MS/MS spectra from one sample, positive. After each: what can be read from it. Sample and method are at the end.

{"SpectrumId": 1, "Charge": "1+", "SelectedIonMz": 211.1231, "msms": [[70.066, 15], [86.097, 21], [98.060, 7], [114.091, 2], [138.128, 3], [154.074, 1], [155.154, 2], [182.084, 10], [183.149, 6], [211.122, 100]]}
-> C14H15N2+; most likely C14H14N2 as [M+H]+. No structure assigned. tR 3.0 min.

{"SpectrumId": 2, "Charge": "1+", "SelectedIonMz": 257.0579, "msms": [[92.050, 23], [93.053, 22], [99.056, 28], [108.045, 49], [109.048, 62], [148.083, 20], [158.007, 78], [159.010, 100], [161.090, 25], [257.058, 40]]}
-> By mass alone: 108.045 C6H6NO+, 99.056 C4H7N2O+, 92.050 C6H6N+. tR 2.8 min.

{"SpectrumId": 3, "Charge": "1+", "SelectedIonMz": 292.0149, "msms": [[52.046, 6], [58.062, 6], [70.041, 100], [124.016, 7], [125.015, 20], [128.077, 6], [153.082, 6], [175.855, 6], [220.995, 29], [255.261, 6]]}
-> C10H11KN3O3S+; most likely C10H11N3O3S as [M+K]+. No structure assigned. Class: Benzene and substituted derivatives. This ion alone may not settle the call. tR 2.9 min.
Annotated peaks: 124.016 C4H7KNO+ loss of C6H4N2O2S

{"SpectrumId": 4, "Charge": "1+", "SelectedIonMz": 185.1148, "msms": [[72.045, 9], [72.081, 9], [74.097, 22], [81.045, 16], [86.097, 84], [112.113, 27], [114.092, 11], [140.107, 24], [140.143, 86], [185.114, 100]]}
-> By mass alone: 140.107 C8H14NO+, 114.092 C6H12NO+, 112.113 C7H14N+. tR 2.8 min.

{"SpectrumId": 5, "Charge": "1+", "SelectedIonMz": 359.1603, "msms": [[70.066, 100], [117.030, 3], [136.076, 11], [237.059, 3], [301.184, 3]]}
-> Ion formula probably C19H23N2O5+. tR 3.1 min.
Annotated peaks: 136.076 C8H10NO+; 70.066 C4H8N+

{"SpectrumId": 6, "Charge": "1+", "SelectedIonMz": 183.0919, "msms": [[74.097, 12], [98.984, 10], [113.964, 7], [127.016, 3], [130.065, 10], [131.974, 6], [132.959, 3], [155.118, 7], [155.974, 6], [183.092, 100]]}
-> Ion formula probably C12H11N2+. This ion alone may not settle the call. tR 2.9 min.

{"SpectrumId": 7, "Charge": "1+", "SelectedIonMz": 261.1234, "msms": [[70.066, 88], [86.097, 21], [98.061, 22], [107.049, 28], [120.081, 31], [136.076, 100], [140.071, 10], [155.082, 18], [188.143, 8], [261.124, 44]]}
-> [M+H]+ of C14H16N2O3; probably cyclo(tyrosyl-prolyl), O=C1NC(Cc2ccc(O)cc2)C(=O)N2CCCC12 or a near isomer. Class: Carboxylic acids and derivatives. tR 3.1 min.
Possible structures for C14H16N2O3 [M+H]+ (probability): cyclo(tyrosyl-prolyl), O=C1NC(Cc2ccc(O)cc2)C(=O)N2CCCC12: 0.89; O=C1NC2CCCN(C2=O)C1Cc1ccc(O)cc1: 0.06; something else: 0.05
Annotated peaks: 261.124 precursor; 155.082 C7H11N2O2+ loss of C7H6O; 140.071 C7H10NO2+ loss of C7H7NO; 136.076 C8H10NO+ loss of C6H7NO2; 120.081 C8H10N+ loss of C6H7NO3; 107.049 C7H7O+ loss of C7H10N2O2; 98.061 C5H8NO+ loss of C9H9NO2; 86.097 C5H12N+ loss of C9H5NO3; 70.066 C4H8N+ loss of C10H9NO3

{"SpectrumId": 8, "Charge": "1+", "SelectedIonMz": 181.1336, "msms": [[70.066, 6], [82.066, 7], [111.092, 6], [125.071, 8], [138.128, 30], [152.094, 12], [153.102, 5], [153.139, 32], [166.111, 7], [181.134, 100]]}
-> Ion formula probably C10H17N2O+. tR 3.1 min.
Annotated peaks: 181.134 precursor; 166.111 C9H14N2O+•; 153.139 C9H17N2+ loss of CO; 153.102 C8H13N2O+ loss of C2H4; 152.094 C8H12N2O+•; 138.128 C9H16N+ loss of HNCO; 125.071 C6H9N2O+ loss of C4H8; 111.092 C6H11N2+ loss of C4H6O; 82.066 C5H8N+ loss of C5H9NO; 70.066 C4H8N+ loss of C6H9NO

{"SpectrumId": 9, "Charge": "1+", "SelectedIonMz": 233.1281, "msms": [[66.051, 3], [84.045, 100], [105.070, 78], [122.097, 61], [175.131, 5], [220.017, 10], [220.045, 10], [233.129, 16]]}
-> Likely 5-oxo-N-(2-phenylethyl)pyrrolidine-2-carboxamide, O=C1CCC(C(=O)NCCc2ccccc2)N1 (C13H16N2O2, [M+H]+). tR 2.6 min.
Possible structures for C13H16N2O2 [M+H]+ (probability): 5-oxo-N-(2-phenylethyl)pyrrolidine-2-carboxamide, O=C1CCC(C(=O)NCCc2ccccc2)N1: 0.75; something else: 0.25
Annotated peaks: 233.129 precursor; 122.097 C8H12N+ loss of C5H5NO2; 105.070 C8H9+ loss of C5H8N2O2; 84.045 C4H6NO+ loss of C9H11NO

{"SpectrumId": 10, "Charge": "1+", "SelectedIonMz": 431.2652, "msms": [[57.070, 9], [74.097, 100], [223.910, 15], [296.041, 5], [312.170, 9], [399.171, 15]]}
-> By mass alone: 74.097 C4H12N+, 57.070 C4H9+. Candidate ion formulas, none certain: C23H35N4O4+ (61% of fragment height). tR 2.7 min.

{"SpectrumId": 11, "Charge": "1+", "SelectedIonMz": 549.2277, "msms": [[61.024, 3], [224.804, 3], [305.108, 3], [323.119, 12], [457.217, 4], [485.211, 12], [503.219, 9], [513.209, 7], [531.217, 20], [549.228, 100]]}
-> Losses from the precursor: H2O to 531.217. tR 2.6 min.

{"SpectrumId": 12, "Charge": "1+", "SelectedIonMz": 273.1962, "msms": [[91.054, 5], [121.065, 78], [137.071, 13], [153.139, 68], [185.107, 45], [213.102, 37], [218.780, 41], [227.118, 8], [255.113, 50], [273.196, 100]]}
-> Ion formula probably C17H25N2O+. tR 3.0 min.
Annotated peaks: 273.196 precursor; 185.107 C12H13N2+ loss of C5H12O; 153.139 C9H17N2+ loss of C8H8O; 137.071 C7H9N2O+ loss of C10H16; 121.065 C8H9O+ loss of C9H16N2; 91.054 C7H7+ loss of C10H18N2O

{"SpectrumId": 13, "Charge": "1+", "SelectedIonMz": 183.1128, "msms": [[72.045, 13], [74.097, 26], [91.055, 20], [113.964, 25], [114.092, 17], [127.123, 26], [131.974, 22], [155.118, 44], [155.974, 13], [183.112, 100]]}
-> Ion formula probably C9H15N2O2+. The call may need more than this one scan. tR 3.3 min.
Possible structures for C9H14N2O2 [M+H]+ (probability): Cyclo(dehydroala-Leu), C=C1NC(=O)C(CC(C)C)NC1=O: 0.16; Cyclo-(dehydroAla-Ile), C=C1NC(=O)C(C(C)CC)NC1=O: 0.03; something else: 0.81
Annotated peaks: 183.112 precursor; 155.118 C8H15N2O+ loss of CO; 127.123 C7H15N2+ loss of C2O2; 114.092 C6H12NO+ loss of C3H3NO; 91.055 C7H7+ loss of C2H8N2O2; 74.097 C4H12N+ loss of C5H3NO2; 72.045 C3H6NO+ loss of C6H9NO

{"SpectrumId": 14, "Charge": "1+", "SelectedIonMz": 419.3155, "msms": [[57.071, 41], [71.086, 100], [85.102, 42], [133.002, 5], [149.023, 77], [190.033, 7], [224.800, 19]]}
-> C26H43O4+; most likely C26H42O4 as [M+H]+. No structure assigned. tR 3.2 min.
Possible structures for C26H42O4 [M+H]+ (probability): Diisononyl phthalate, CC(C)CCCCCCOC(=O)c1ccccc1C(=O)OCCCCCCC(C)C: 0.30; Bis(3,5,5-trimethylhexyl) phthalate, CC(CCOC(=O)c1ccccc1C(=O)OCCC(C)CC(C)(C)C)CC(C)(C)C: 0.05; bis(2,4-dimethylheptyl) benzene-1,2-dicarboxylate, CCCC(C)CC(C)COC(=O)c1ccccc1C(=O)OCC(C)CC(C)CCC: 0.03; something else: 0.62
Annotated peaks: 149.023 C8H5O3+; 85.102 C6H13+; 71.086 C5H11+; 57.071 C4H9+

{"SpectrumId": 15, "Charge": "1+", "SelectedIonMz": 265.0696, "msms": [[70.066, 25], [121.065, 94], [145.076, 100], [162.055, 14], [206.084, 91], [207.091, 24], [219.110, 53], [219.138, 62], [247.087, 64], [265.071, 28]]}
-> Composition C12H10N4NaO2+; not identified further. This ion alone may not settle the call. tR 3.0 min.

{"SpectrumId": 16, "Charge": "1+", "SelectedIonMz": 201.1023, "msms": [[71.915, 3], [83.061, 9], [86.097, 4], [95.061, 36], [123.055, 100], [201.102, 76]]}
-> C12H13N2O+; most likely C12H12N2O as [M+H]+. No structure assigned. tR 3.0 min.
Possible structures for C12H12N2O [M+H]+ (probability): 3-benzyl-5-methyl-1H-pyrazin-2-one, Cc1c[nH]c(=O)c(Cc2ccccc2)n1: 0.14; Cc1cnc(Cc2ccccc2)c(=O)[nH]1 (in silico): 0.06; something else: 0.80
Annotated peaks: 201.102 precursor; 123.055 C6H7N2O+ loss of C6H6; 95.061 C5H7N2+ loss of C7H6O; 83.061 C4H7N2+ loss of C8H6O

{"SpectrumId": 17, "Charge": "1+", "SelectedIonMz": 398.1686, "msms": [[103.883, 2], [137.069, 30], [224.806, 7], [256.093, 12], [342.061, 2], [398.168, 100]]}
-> Ion formula probably C19H25N3NaO5+. tR 3.1 min.
Annotated peaks: 398.168 precursor; 256.093 C10H14N3O5+ loss of C9H11Na; 137.069 C5H10N2NaO+

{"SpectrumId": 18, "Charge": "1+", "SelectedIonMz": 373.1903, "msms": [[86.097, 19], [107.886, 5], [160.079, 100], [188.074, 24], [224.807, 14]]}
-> Candidate ion formulas, none certain: C16H29N4O4S+ (59% of fragment height). tR 3.2 min.

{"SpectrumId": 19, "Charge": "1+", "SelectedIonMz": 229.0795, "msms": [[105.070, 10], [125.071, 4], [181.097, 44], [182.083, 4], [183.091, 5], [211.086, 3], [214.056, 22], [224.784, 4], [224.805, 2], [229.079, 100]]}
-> Ion formula probably C13H13N2S+. The call may need more than this one scan. tR 3.3 min.

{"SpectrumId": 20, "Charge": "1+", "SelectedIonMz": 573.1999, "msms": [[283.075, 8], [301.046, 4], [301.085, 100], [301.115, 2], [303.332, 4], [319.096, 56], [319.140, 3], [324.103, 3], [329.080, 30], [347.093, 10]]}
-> Candidate ion formulas, none certain: C33H30N2NaO6+ (92% of fragment height). tR 2.6 min.

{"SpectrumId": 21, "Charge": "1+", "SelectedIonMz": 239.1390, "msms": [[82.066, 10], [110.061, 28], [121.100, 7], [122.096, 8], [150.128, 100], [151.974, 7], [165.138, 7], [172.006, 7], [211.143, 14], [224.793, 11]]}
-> Ion formula probably C12H19N2O3+. tR 3.2 min.
Annotated peaks: 165.138 C10H17N2+ loss of C2H2O3; 150.128 C10H16N+ loss of C2H3NO3; 122.096 C8H12N+ loss of C4H7NO3; 110.061 C6H8NO+ loss of C6H11NO2; 82.066 C5H8N+ loss of C7H11NO3

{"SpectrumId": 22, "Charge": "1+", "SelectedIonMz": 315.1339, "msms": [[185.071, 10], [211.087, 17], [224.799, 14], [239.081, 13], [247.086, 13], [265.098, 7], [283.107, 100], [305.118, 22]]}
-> C17H19N2O4+; most likely C17H18N2O4 as [M+H]+. No structure assigned. tR 2.6 min.

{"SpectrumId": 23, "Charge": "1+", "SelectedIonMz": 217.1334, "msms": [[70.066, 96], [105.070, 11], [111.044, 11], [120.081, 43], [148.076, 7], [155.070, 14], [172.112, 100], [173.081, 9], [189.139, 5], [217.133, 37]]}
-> C13H17N2O+; most likely C13H16N2O as [M+H]+. No structure assigned. tR 2.6 min.
Annotated peaks: 217.133 precursor; 189.139 C12H17N2+ loss of CO; 172.112 C12H14N+ loss of CH3NO; 148.076 C9H10NO+ loss of C4H7N; 120.081 C8H10N+ loss of C5H7NO; 105.070 C8H9+ loss of C5H8N2O; 70.066 C4H8N+ loss of C9H9NO

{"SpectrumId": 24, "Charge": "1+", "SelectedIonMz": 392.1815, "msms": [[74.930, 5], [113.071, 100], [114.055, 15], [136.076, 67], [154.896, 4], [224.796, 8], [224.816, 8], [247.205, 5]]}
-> Ion formula probably C19H26N3O6+. tR 3.1 min.
Annotated peaks: 136.076 C8H10NO+; 114.055 C5H8NO2+; 113.071 C5H9N2O+

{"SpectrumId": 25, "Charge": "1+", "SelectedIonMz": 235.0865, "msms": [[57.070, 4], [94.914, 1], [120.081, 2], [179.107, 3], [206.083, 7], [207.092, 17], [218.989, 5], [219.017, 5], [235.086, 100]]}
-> Ion formula probably C15H11N2O+. A better scan would help confirm this. tR 3.1 min.

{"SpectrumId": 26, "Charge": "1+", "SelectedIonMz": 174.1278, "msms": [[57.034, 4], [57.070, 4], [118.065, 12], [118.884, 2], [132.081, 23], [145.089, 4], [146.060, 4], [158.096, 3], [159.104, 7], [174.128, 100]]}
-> Likely 2,2,4-Trimethyl-1,2-dihydroquinoline, CC1=CC(C)(C)Nc2ccccc21 (C12H15N, [M+H]+). tR 3.1 min.
Possible structures for C12H15N [M+H]+ (probability): 2,2,4-Trimethyl-1,2-dihydroquinoline, CC1=CC(C)(C)Nc2ccccc21: 0.75; something else: 0.25
Annotated peaks: 174.128 precursor; 159.104 C11H13N+•; 158.096 C11H12N+ loss of CH4; 145.089 C10H11N+•; 132.081 C9H10N+ loss of C3H6; 118.065 C8H8N+ loss of C4H8; 57.070 C4H9+ loss of C8H7N

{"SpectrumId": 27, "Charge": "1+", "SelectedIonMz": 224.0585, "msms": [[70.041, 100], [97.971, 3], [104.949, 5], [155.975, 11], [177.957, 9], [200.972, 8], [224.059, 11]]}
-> Ion formula probably C10H11ClN3O+. tR 3.0 min.

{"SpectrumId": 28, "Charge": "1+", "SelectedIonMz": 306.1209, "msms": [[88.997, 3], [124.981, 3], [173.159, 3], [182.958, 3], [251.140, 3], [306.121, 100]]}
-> Composition C16H17N3NaO2+; not identified further. This ion alone may not settle the call. tR 2.8 min.

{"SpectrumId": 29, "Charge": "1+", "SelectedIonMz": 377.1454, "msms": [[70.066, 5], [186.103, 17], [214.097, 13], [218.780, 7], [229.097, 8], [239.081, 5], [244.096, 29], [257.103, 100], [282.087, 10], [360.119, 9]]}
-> Likely Riboflavin, Cc1cc2nc3c(=O)[nH]c(=O)nc-3n(CC(O)C(O)C(O)CO)c2cc1C (C17H20N4O6, [M+H]+). Class: Pteridines and derivatives. tR 2.7 min.
Possible structures for C17H20N4O6 [M+H]+ (probability): Riboflavin, Cc1cc2nc3c(=O)[nH]c(=O)nc-3n(CC(O)C(O)C(O)CO)c2cc1C: 0.81; something else: 0.19
Annotated peaks: 360.119 C17H18N3O6+ loss of NH3; 282.087 C15H12N3O3+ loss of C2H9NO3; 244.096 C12H12N4O2+•; 239.081 C14H11N2O2+ loss of C3H10N2O4; 229.097 C13H13N2O2+ loss of C4H8N2O4; 214.097 C12H12N3O+ loss of C5H9NO5; 186.103 C11H12N3+ loss of C6H9NO6; 70.066 C4H8N+

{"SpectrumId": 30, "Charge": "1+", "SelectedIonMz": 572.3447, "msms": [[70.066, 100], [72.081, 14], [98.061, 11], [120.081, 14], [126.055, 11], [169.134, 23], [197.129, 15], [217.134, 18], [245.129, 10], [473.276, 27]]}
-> [M+H]+ of C30H45N5O6; a weak lead is CC(C)CC(NC(=O)C(Cc1ccccc1)NC(=O)C1CCCN1C(=O)C1CCCN1C(=O)C(N)C(C)C)C(=O)O or something close to it. tR 3.2 min.
Possible structures for C30H45N5O6 [M+H]+ (probability): CC(C)CC(NC(=O)C(Cc1ccccc1)NC(=O)C1CCCN1C(=O)C1CCCN1C(=O)C(N)C(C)C)C(=O)O: 0.61; something else: 0.39
Annotated peaks: 473.276 C25H37N4O5+ loss of C5H9NO; 245.129 C14H17N2O2+; 217.134 C13H17N2O+; 197.129 C10H17N2O2+; 169.134 C9H17N2O+; 126.055 C6H8NO2+; 120.081 C8H10N+; 98.061 C5H8NO+; 72.081 C4H10N+; 70.066 C4H8N+

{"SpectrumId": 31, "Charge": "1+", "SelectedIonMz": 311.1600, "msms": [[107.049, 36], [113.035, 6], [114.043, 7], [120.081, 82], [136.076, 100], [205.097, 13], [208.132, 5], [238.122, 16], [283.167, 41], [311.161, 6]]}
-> Ion formula probably C15H23N2O5+. tR 2.7 min.
Annotated peaks: 311.161 precursor; 205.097 C11H13N2O2+ loss of C4H10O3; 136.076 C8H10NO+ loss of C7H13NO4; 120.081 C8H10N+ loss of C7H13NO5; 113.035 C4H5N2O2+ loss of C11H18O3; 107.049 C7H7O+

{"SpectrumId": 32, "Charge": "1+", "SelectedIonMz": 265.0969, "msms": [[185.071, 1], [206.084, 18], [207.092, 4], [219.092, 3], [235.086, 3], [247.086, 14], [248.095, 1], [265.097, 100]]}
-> Likely Perlolyrine, OCc1ccc(-c2nccc3c2[nH]c2ccccc23)o1 (C16H12N2O2, [M+H]+). tR 2.9 min.
Possible structures for C16H12N2O2 [M+H]+ (probability): Perlolyrine, OCc1ccc(-c2nccc3c2[nH]c2ccccc23)o1: 0.74; something else: 0.26
Annotated peaks: 265.097 precursor; 247.086 C16H11N2O+ loss of H2O; 235.086 C15H11N2O+ loss of CH2O; 219.092 C15H11N2+ loss of CH2O2; 207.092 C14H11N2+ loss of C2H2O2; 206.084 C14H10N2+•; 185.071 C11H9N2O+ loss of C5H4O

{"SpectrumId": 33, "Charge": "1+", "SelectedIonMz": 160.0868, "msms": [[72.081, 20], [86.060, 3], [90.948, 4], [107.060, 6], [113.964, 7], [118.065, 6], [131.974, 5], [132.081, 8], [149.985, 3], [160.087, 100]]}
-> Ion formula probably C9H10N3+. tR 2.9 min.

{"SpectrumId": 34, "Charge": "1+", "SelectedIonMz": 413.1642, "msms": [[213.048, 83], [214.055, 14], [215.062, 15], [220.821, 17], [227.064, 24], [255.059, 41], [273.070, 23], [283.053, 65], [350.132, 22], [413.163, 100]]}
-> Candidate ion formulas, none certain: C15H26N4NaO8+ (79% of fragment height). tR 2.7 min.

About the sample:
Species: Bacillus subtilis
Instrument: Q Exactive HF
Preparation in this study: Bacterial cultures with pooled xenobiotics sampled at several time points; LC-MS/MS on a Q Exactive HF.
Run details: method: Q Exactive HF; time: time point 6
Title: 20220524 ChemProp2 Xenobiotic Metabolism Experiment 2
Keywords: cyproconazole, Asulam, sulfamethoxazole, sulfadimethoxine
